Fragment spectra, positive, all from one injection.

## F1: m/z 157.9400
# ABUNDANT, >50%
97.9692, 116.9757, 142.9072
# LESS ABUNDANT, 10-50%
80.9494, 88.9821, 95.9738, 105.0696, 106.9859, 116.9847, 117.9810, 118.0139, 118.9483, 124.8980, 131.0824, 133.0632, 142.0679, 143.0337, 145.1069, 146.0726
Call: Reads as inorganic or metal-containing ion. Observed at 0.0 min.

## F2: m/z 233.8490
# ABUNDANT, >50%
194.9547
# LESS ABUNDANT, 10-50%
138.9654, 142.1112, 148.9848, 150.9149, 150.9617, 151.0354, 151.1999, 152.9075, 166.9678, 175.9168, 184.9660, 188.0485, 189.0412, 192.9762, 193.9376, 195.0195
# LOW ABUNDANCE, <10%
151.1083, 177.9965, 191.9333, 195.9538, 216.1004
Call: Ion formula probably C4BrCl2NNa+. Much of the strong signal is not assigned to this ion. Observed at 0.0 min.

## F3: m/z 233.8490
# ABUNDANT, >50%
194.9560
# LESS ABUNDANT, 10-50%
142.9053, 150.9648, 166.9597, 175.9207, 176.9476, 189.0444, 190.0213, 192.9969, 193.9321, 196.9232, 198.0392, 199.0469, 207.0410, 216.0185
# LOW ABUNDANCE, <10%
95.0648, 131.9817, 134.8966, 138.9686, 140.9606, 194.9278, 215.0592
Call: Ion formula probably C4BrCl2NNa+. Much of the strong signal is not assigned to this ion. Observed at 0.1 min.

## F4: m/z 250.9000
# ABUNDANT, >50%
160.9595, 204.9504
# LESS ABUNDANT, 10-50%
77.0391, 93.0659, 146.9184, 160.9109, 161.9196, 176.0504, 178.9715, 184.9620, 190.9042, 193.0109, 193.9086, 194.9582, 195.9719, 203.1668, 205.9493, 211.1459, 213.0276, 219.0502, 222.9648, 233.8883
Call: Reads as inorganic or metal-containing ion. Observed at 0.1 min.

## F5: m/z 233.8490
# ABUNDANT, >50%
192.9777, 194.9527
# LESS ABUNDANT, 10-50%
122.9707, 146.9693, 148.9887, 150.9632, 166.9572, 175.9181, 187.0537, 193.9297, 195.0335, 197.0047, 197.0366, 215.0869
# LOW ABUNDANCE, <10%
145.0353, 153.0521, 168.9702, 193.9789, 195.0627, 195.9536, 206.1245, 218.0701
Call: Ion formula probably C4BrCl2NNa+. Much of the strong signal is not assigned to this ion. Observed at 0.1 min.

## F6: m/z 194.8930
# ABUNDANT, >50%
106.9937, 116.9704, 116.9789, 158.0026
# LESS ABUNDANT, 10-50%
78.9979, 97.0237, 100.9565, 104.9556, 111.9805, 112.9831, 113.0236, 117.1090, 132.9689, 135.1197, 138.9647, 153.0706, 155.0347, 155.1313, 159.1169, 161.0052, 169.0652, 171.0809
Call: No annotation. Observed at 0.1 min.

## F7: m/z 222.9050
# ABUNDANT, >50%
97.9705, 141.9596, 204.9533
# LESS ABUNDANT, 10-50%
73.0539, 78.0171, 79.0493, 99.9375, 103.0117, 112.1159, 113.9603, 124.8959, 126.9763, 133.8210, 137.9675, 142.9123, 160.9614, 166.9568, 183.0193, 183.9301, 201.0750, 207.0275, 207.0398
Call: Reads as inorganic or metal-containing ion. Observed at 0.1 min.

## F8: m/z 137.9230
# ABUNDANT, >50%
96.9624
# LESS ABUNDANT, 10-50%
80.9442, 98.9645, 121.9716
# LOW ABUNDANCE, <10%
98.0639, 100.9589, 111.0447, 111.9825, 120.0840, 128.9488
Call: Reads as inorganic or metal-containing ion. Observed at 0.1 min.

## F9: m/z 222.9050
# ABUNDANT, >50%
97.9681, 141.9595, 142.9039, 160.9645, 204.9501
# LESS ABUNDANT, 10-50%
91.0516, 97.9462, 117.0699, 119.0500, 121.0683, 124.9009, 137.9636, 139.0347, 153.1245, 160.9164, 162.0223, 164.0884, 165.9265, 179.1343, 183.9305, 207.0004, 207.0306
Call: No annotation. Observed at 0.1 min.

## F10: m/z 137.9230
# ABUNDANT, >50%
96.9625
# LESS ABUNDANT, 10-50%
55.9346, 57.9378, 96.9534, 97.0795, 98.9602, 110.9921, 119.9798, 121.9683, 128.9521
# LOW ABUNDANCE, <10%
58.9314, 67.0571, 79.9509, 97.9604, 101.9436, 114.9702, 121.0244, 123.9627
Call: Reads as inorganic or metal-containing ion. Observed at 0.1 min.

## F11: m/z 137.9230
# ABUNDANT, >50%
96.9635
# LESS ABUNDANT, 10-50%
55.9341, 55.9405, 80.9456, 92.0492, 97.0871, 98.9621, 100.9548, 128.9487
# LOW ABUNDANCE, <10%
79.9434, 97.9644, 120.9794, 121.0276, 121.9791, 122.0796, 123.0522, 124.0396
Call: Reads as inorganic or metal-containing ion. Observed at 0.2 min.

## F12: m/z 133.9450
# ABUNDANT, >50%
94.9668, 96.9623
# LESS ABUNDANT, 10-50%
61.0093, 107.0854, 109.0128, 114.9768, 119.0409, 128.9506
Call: Reads as inorganic or metal-containing ion. Observed at 0.2 min.

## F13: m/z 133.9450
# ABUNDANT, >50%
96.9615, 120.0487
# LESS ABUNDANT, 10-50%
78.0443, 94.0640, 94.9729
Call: Reads as inorganic or metal-containing ion. A better scan would help confirm this. Observed at 0.2 min.

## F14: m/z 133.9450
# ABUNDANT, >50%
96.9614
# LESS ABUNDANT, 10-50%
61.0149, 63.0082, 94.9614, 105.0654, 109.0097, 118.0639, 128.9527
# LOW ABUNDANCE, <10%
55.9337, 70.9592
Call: Reads as inorganic or metal-containing ion. A better scan would help confirm this. Observed at 0.2 min.

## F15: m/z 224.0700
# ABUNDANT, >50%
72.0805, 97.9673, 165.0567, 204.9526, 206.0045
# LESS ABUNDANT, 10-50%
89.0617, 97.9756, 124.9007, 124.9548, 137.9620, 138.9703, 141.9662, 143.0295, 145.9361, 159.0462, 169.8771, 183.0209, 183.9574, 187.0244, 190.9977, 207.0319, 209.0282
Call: Reads as inorganic or metal-containing ion. A better scan would help confirm this. Observed at 0.2 min.

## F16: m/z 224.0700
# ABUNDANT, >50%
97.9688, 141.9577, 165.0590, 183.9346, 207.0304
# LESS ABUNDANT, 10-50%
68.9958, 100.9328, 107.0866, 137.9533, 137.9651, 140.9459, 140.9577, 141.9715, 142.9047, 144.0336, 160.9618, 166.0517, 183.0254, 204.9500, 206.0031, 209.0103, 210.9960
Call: Reads as inorganic or metal-containing ion. A better scan would help confirm this. Observed at 0.2 min.

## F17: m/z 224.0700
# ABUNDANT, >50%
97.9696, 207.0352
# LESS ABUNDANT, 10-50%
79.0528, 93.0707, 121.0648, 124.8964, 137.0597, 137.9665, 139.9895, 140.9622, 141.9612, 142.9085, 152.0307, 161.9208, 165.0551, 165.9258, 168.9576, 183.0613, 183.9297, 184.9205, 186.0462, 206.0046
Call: Reads as inorganic or metal-containing ion. A better scan would help confirm this. Observed at 0.2 min.

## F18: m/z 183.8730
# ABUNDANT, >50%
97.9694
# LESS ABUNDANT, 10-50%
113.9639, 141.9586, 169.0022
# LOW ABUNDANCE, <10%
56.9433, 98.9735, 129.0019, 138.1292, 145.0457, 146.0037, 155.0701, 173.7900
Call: Reads as inorganic or metal-containing ion. Observed at 0.2 min.

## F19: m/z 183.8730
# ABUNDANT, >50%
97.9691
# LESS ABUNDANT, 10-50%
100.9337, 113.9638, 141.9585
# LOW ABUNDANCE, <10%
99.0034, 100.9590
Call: Reads as inorganic or metal-containing ion. Observed at 0.2 min.

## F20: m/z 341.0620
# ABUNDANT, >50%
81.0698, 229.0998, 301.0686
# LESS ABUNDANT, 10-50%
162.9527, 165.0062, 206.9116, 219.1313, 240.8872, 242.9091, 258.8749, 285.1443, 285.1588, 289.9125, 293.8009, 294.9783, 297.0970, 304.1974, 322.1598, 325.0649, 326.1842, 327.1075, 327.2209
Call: Fragments with one fitting formula: 81.0698 C6H9+. Observed at 0.3 min.

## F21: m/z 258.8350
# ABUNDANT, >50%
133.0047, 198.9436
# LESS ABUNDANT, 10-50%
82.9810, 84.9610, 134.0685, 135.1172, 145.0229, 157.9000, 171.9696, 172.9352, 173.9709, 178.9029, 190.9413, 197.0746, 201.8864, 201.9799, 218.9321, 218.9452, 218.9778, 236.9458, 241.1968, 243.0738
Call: Reads as inorganic or metal-containing ion. Observed at 0.4 min.

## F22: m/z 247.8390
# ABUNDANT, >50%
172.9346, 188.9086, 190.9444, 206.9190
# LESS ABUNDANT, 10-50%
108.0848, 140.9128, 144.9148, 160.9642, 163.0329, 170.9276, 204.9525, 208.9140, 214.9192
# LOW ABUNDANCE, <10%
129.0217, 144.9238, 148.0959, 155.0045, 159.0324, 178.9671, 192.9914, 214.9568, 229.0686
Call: Reads as inorganic or metal-containing ion. Observed at 0.4 min.

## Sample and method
Organism or sample type: Lecanicillium psalliotae
Instrument: Xevo TQ MS
Run details: strain: H35; medium: brown rice
Dataset: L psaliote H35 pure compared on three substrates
